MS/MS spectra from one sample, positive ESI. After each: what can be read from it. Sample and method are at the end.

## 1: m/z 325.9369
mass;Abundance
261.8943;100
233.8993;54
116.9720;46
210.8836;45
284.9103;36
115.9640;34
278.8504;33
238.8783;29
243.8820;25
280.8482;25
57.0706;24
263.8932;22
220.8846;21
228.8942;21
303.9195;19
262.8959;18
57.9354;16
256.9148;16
Likely inorganic or metal-containing ion. Estimated probability 0.80. tR 5.7 min.

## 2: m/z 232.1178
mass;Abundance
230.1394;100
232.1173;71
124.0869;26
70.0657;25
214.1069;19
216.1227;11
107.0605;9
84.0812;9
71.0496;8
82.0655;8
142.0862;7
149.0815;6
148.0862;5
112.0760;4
Best ion formula, uncertain: C10H18NO5+. This spectrum alone may not be enough to confirm it. tR 5.7 min.

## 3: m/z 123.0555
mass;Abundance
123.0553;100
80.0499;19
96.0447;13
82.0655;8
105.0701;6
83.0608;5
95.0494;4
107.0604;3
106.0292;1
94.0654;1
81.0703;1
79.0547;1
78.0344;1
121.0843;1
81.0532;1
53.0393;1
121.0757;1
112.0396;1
Likely Nicotinamide, NC(=O)c1cccnc1 or a close isomer (C6H6N2O, [M+H]+). Likely class: Pyridines and derivatives. Estimated probability 0.81. tR 5.7 min.
Peak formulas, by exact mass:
53.0393: C4H5+ (loss of C2H2N2O)
78.0344: C5H4N+ (loss of CH3NO)
80.0499: C5H6N+ (loss of HNCO)
96.0447: C5H6NO+ (loss of HCN)
106.0292: C6H4NO+ (loss of NH3)
123.0553: C6H7N2O+ (precursor)
Chance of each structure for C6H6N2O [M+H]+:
Nicotinamide, NC(=O)c1cccnc1 0.46
not listed 0.54

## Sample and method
Organism: Mus musculus
Mass spectrometer: Q Exactive Plus
Sample: treatment: infected, vehicle (water); health: acute Chagas disease; material: liver; strain: C3H/HeJ; method: C8 column, positive mode, Q Exactive Plus; time: 17 days after infection
Project: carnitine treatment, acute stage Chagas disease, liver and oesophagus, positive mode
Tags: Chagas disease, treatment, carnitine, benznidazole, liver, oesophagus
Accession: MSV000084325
